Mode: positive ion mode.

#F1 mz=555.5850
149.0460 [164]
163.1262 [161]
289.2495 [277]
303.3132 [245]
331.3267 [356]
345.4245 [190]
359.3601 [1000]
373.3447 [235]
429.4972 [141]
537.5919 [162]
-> The ion is C40H75+. This scan alone may not settle the call. Some main peaks are unassigned, so the spectrum may be mixed. RT 24.6 min.

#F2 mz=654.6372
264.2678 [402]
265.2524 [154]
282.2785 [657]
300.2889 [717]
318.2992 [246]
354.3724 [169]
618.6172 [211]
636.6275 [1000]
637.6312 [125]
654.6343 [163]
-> Probably Cer 41:0;O3, C41H83NO4, as [M+H]+. RT 24.7 min.
Peak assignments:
  654.6343 precursor
  636.6275 C41H82NO3+ (H2O lost)
  618.6172 C41H80NO2+ (2 H2O lost)
  354.3724 C23H48NO+
  318.2992 C18H40NO3+
  300.2889 C18H38NO2+
  282.2785 C18H36NO+
  265.2524 C18H33O+
  264.2678 C18H34N+

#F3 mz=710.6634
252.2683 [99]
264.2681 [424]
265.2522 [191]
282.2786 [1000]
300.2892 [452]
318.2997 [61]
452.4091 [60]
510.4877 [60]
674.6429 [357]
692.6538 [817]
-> A weak lead: Cer 44:1;O4, C44H87NO5, [M+H]+. RT 24.7 min.
Peak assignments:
  692.6538 C44H86NO4+ (H2O lost)
  674.6429 C44H84NO3+ (2 H2O lost)
  510.4877 C32H64NO3+
  452.4091 C28H54NO3+
  318.2997 C18H40NO3+
  300.2892 C18H38NO2+
  282.2786 C18H36NO+
  265.2522 C18H33O+
  264.2681 C18H34N+
  252.2683 C17H34N+

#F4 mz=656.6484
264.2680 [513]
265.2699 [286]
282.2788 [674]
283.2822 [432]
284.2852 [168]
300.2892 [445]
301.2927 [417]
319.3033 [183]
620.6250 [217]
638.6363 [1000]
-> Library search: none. No formula scored well. Mass differences fit H2O to 638.6363. RT 24.7 min.

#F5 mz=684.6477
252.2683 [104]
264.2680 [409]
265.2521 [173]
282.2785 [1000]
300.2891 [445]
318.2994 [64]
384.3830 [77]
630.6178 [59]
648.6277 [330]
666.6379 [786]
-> A weak lead: Cer 42:0;O4, C42H85NO5, [M+H]+. RT 24.7 min.
Peak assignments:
  666.6379 C42H84NO4+ (H2O lost)
  648.6277 C42H82NO3+ (2 H2O lost)
  630.6178 C42H80NO2+ (3 H2O lost)
  384.3830 C24H50NO2+
  318.2994 C18H40NO3+
  300.2891 C18H38NO2+
  282.2785 C18H36NO+
  265.2521 C18H33O+
  264.2680 C18H34N+
  252.2683 C17H34N+

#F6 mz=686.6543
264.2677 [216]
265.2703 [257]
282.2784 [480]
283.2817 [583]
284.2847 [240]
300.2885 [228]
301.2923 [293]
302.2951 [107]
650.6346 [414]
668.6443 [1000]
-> Ion formula probably C42H86NO5+. What was isolated is the M+2 isotope of that ion. RT 24.8 min.

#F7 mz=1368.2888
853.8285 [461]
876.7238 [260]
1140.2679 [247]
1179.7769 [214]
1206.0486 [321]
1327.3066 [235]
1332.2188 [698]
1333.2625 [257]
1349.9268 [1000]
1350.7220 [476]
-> Ion formula probably C84H171N2O10+. This ion alone may not settle the call. Some main peaks are unassigned, so the spectrum may be mixed. RT 24.8 min.

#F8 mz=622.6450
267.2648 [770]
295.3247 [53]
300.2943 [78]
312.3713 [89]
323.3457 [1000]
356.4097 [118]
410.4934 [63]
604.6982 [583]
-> Ion formula probably C41H84NO2+. This scan alone may not settle the call. Some main peaks are unassigned, so the spectrum may be mixed. RT 24.8 min.

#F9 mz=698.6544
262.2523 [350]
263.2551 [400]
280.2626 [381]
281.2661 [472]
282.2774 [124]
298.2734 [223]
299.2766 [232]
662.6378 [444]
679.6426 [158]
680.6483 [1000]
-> Ion formula probably C43H86NO5+. What was isolated is the M+2 isotope of that ion. RT 24.9 min.

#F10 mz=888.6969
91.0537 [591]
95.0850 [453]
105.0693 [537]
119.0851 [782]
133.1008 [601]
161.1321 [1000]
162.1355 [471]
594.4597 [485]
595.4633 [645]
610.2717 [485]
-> Ion formula probably C57H92NO6+. RT 24.9 min.

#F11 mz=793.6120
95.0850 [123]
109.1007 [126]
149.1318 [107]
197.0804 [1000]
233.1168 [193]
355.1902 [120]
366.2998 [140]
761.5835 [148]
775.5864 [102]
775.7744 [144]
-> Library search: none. No formula scored well. Low-mass fragments fit 149.1318 C11H17+, 109.1007 C8H13+, 95.0850 C7H11+. RT 25.0 min.

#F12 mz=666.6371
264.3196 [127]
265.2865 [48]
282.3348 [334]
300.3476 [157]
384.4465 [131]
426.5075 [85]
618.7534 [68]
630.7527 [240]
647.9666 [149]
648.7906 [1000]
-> The ion is C42H84NO4+. This scan alone may not settle the call. Some main peaks are unassigned, so the spectrum may be mixed. RT 25.0 min.

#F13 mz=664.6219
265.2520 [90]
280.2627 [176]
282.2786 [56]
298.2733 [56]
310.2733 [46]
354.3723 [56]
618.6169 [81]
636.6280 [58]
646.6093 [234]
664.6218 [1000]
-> Probably Cer 42:2;O3, C42H81NO4, as [M+H]+. RT 25.0 min.
Peak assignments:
  664.6218 precursor
  646.6093 C42H80NO3+ (H2O lost)
  636.6280 C41H82NO3+ (CO lost)
  618.6169 C41H80NO2+ (CH2O2 lost)
  354.3723 C23H48NO+
  310.2733 C19H36NO2+
  298.2733 C18H36NO2+
  282.2786 C18H36NO+
  280.2627 C18H34NO+
  265.2520 C18H33O+

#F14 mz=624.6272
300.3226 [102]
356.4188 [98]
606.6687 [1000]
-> Likely inorganic or metal-containing ion. RT 25.0 min.

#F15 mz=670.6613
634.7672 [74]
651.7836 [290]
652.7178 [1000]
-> Likely inorganic or metal-containing ion. RT 25.1 min.

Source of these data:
Source given for the study: soil microbial community
Acquired on: LTQ Orbitrap Velos Pro
Treatment: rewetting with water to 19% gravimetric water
Time: 20 min after wet-up
Material: arid grassland soil
Method: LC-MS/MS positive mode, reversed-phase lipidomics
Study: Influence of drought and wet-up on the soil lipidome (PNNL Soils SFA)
Tags: soil lipidomics, drought, wet-up
Repository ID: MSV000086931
